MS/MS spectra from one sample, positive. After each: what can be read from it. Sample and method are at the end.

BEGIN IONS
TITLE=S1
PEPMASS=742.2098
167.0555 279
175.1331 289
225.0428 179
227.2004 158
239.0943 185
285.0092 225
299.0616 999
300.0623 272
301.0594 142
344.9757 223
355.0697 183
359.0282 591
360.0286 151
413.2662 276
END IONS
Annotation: Likely siloxane background ion. (p = 0.95). Retention 47.0 min.

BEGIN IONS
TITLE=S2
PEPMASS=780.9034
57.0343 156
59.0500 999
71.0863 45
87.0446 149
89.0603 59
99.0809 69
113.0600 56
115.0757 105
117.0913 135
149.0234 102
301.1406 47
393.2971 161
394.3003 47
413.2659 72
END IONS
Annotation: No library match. No confident formula. Low-mass fragments fit 117.0913 C6H13O2+, 115.0757 C6H11O2+, 113.0600 C6H9O2+, 99.0809 C6H11O+, 89.0603 C4H9O2+, 87.0446 C4H7O2+, 59.0500 C3H7O+, 57.0343 C3H5O+. Retention 47.2 min.

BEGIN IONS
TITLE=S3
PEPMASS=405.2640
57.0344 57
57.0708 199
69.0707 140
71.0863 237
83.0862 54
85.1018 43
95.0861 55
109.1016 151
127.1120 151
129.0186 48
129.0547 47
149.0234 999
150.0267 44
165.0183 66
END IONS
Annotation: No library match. No confident formula. Low-mass fragments fit 127.1120 C8H15O+, 109.1016 C8H13+, 95.0861 C7H11+, 83.0862 C6H11+, 71.0863 C5H11+, 69.0707 C5H9+. Retention 47.3 min.

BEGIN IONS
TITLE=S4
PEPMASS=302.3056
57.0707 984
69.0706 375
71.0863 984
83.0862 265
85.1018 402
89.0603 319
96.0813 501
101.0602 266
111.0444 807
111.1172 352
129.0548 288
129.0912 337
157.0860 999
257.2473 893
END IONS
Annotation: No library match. No confident formula. Low-mass fragments fit 101.0602 C5H9O2+, 96.0813 C6H10N+, 89.0603 C4H9O2+, 85.1018 C6H13+, 83.0862 C6H11+, 71.0863 C5H11+, 69.0706 C5H9+, 57.0707 C4H9+. Retention 47.2 min.

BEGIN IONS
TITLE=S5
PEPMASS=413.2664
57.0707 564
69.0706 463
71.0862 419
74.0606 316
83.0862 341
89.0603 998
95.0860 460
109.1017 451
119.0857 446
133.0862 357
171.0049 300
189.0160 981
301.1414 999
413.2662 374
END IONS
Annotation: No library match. No confident formula. Low-mass fragments fit 119.0857 C9H11+, 109.1017 C8H13+, 95.0860 C7H11+, 89.0603 C4H9O2+, 83.0862 C6H11+, 74.0606 C3H8NO+, 71.0862 C5H11+, 69.0706 C5H9+. Retention 47.3 min.

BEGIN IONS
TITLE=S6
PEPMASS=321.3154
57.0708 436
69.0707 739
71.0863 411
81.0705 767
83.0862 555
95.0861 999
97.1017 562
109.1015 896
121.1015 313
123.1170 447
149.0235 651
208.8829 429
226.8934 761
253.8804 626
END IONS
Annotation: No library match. No confident formula. Low-mass fragments fit 123.1170 C9H15+, 121.1015 C9H13+, 109.1015 C8H13+, 97.1017 C7H13+, 95.0861 C7H11+, 83.0862 C6H11+, 81.0705 C6H9+, 71.0863 C5H11+, 69.0707 C5H9+. Retention 47.2 min.

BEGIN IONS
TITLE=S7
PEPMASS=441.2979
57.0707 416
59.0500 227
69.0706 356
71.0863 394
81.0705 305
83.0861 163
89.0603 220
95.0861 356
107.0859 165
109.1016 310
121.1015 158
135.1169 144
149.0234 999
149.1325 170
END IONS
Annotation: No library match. No confident formula. Low-mass fragments fit 135.1169 C10H15+, 121.1015 C9H13+, 109.1016 C8H13+, 107.0859 C8H11+, 95.0861 C7H11+, 89.0603 C4H9O2+, 83.0861 C6H11+, 81.0705 C6H9+, 71.0863 C5H11+, 69.0706 C5H9+, 59.0500 C3H7O+, 57.0707 C4H9+. Retention 47.3 min.

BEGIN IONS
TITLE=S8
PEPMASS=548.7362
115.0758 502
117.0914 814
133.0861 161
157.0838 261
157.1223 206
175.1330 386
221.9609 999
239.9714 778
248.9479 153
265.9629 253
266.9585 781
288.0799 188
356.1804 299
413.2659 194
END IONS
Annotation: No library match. No confident formula. Low-mass fragments fit 117.0914 C6H13O2+, 115.0758 C6H11O2+. Retention 47.2 min.

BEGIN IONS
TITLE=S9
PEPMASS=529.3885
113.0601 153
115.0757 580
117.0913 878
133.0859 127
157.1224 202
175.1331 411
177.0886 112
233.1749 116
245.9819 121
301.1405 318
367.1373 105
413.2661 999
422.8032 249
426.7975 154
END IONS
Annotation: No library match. No confident formula. Low-mass fragments fit 117.0913 C6H13O2+, 115.0757 C6H11O2+, 113.0601 C6H9O2+. Retention 47.3 min.

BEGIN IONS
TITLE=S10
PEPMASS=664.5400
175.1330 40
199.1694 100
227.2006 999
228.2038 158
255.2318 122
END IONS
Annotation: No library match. No confident formula. Retention 47.2 min.

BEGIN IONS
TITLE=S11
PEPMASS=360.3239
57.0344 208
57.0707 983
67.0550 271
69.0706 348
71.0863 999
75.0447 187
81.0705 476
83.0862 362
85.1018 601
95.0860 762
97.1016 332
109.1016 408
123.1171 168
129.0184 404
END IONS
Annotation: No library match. No confident formula. Low-mass fragments fit 123.1171 C9H15+, 109.1016 C8H13+, 97.1016 C7H13+, 95.0860 C7H11+, 85.1018 C6H13+, 83.0862 C6H11+, 81.0705 C6H9+, 75.0447 C3H7O2+, 71.0863 C5H11+, 69.0706 C5H9+, 67.0550 C5H7+. Retention 47.1 min.

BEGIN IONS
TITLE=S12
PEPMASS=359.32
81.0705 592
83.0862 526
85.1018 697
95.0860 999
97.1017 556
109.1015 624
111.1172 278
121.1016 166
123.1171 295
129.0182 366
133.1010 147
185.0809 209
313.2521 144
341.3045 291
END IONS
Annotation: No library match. No confident formula. Low-mass fragments fit 123.1171 C9H15+, 121.1016 C9H13+, 111.1172 C8H15+, 109.1015 C8H13+, 97.1017 C7H13+, 95.0860 C7H11+, 85.1018 C6H13+, 83.0862 C6H11+, 81.0705 C6H9+. Retention 47.3 min.

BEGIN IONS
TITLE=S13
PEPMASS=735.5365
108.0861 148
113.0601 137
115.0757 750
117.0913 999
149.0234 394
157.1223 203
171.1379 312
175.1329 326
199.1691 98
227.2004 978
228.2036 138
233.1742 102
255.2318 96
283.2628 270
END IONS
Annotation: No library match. No confident formula. Low-mass fragments fit 117.0913 C6H13O2+, 115.0757 C6H11O2+, 113.0601 C6H9O2+. Retention 47.0 min.

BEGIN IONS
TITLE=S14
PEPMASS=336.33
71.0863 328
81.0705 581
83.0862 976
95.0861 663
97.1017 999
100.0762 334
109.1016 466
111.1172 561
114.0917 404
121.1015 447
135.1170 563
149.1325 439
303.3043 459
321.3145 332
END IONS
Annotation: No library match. No confident formula. Low-mass fragments fit 135.1170 C10H15+, 121.1015 C9H13+, 114.0917 C6H12NO+, 111.1172 C8H15+, 109.1016 C8H13+, 100.0762 C5H10NO+, 97.1017 C7H13+, 95.0861 C7H11+, 83.0862 C6H11+, 81.0705 C6H9+, 71.0863 C5H11+. Retention 47.3 min.

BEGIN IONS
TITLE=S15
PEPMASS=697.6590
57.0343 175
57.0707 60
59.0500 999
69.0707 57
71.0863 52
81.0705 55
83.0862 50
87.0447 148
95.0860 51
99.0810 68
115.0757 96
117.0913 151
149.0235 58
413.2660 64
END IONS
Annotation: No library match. No confident formula. Low-mass fragments fit 117.0913 C6H13O2+, 115.0757 C6H11O2+, 99.0810 C6H11O+, 95.0860 C7H11+, 87.0447 C4H7O2+, 83.0862 C6H11+, 81.0705 C6H9+, 71.0863 C5H11+, 69.0707 C5H9+, 59.0500 C3H7O+, 57.0343 C3H5O+. Retention 47.3 min.

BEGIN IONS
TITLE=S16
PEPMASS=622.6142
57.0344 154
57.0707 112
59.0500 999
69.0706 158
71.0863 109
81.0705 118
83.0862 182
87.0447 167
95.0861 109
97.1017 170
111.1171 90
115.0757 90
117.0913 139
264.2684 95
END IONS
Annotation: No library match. No confident formula. Low-mass fragments fit 117.0913 C6H13O2+, 115.0757 C6H11O2+, 111.1171 C8H15+, 97.1017 C7H13+, 95.0861 C7H11+, 87.0447 C4H7O2+, 83.0862 C6H11+, 81.0705 C6H9+, 71.0863 C5H11+, 69.0706 C5H9+, 59.0500 C3H7O+. Retention 47.2 min.

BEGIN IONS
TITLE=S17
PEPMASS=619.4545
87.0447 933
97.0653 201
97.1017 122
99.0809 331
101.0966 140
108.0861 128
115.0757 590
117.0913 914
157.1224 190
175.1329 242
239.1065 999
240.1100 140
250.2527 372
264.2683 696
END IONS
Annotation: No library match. No confident formula. Low-mass fragments fit 117.0913 C6H13O2+, 115.0757 C6H11O2+, 101.0966 C6H13O+, 99.0809 C6H11O+, 97.1017 C7H13+, 97.0653 C6H9O+, 87.0447 C4H7O2+. Retention 47.1 min.

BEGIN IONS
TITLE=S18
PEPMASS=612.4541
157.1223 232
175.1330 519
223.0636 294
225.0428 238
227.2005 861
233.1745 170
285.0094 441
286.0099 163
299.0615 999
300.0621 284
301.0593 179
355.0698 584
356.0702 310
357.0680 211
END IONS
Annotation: Likely siloxane background ion. (p = 0.95). Retention 47.2 min.

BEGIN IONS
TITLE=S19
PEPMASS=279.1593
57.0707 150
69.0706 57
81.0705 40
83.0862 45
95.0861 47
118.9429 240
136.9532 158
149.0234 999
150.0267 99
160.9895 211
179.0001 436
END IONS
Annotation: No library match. No confident formula. Low-mass fragments fit 69.0706 C5H9+, 57.0707 C4H9+. Retention 47.0 min.

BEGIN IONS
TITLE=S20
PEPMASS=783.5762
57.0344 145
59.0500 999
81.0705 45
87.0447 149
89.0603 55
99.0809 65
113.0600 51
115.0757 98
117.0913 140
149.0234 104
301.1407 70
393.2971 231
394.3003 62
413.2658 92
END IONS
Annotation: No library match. No confident formula. Low-mass fragments fit 117.0913 C6H13O2+, 115.0757 C6H11O2+, 113.0600 C6H9O2+, 99.0809 C6H11O+, 89.0603 C4H9O2+, 87.0447 C4H7O2+, 59.0500 C3H7O+. Retention 47.0 min.

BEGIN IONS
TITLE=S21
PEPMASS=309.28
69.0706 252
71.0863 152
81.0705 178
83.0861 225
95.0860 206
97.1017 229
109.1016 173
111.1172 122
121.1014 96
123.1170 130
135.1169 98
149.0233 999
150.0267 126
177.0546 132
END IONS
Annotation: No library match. No confident formula. Low-mass fragments fit 135.1169 C10H15+, 123.1170 C9H15+, 121.1014 C9H13+, 111.1172 C8H15+, 109.1016 C8H13+, 97.1017 C7H13+, 95.0860 C7H11+, 83.0861 C6H11+, 81.0705 C6H9+, 71.0863 C5H11+, 69.0706 C5H9+. Retention 47.2 min.

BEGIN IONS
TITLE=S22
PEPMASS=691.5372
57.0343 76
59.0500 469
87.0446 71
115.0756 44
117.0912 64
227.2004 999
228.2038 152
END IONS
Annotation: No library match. No confident formula. Low-mass fragments fit 117.0912 C6H13O2+, 87.0446 C4H7O2+, 59.0500 C3H7O+, 57.0343 C3H5O+. Retention 47.0 min.

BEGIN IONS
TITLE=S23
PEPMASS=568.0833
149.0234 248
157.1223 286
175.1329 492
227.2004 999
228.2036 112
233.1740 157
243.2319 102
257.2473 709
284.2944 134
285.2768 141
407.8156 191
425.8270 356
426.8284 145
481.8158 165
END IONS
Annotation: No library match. No confident formula. Retention 47.3 min.

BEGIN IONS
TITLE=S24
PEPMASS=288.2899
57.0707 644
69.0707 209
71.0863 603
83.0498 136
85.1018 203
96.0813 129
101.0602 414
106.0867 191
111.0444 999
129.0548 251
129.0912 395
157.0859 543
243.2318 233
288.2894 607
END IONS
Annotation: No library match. No confident formula. Low-mass fragments fit 106.0867 C4H12NO2+, 85.1018 C6H13+, 83.0498 C5H7O+, 71.0863 C5H11+, 69.0707 C5H9+, 57.0707 C4H9+. Retention 47.0 min.

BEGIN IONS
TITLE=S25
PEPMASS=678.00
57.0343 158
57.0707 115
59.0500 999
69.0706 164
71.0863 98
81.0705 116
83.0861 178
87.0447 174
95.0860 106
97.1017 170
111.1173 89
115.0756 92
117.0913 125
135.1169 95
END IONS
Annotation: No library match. No confident formula. Low-mass fragments fit 135.1169 C10H15+, 117.0913 C6H13O2+, 115.0756 C6H11O2+, 111.1173 C8H15+, 97.1017 C7H13+, 95.0860 C7H11+, 87.0447 C4H7O2+, 83.0861 C6H11+, 81.0705 C6H9+, 71.0863 C5H11+, 69.0706 C5H9+, 59.0500 C3H7O+, 57.0343 C3H5O+. Retention 47.3 min.

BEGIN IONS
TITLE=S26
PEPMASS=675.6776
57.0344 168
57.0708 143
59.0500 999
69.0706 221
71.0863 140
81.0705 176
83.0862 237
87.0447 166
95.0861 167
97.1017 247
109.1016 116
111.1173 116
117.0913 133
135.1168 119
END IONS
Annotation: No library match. No confident formula. Low-mass fragments fit 135.1168 C10H15+, 117.0913 C6H13O2+, 111.1173 C8H15+, 109.1016 C8H13+, 97.1017 C7H13+, 95.0861 C7H11+, 87.0447 C4H7O2+, 83.0862 C6H11+, 81.0705 C6H9+, 71.0863 C5H11+, 69.0706 C5H9+, 59.0500 C3H7O+. Retention 47.2 min.

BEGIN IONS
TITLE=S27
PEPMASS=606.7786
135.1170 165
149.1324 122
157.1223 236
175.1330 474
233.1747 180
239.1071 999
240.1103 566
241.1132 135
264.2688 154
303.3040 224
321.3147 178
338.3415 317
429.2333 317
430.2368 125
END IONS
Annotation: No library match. No confident formula. Low-mass fragments fit 135.1170 C10H15+. Retention 47.0 min.

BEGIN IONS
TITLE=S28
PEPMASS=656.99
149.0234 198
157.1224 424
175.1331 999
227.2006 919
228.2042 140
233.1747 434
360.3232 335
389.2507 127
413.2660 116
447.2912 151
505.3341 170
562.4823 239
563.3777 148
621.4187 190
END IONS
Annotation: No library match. No confident formula. Retention 47.3 min.

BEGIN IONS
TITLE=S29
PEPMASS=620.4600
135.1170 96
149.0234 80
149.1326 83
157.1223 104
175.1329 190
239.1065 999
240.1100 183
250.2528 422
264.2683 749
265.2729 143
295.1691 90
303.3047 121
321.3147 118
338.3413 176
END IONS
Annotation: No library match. No confident formula. Low-mass fragments fit 149.1326 C11H17+, 135.1170 C10H15+. Retention 47.1 min.

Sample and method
Organism: Entotheonella (enriched from Theonella swinhoei)
Instrument: Q Exactive
Title: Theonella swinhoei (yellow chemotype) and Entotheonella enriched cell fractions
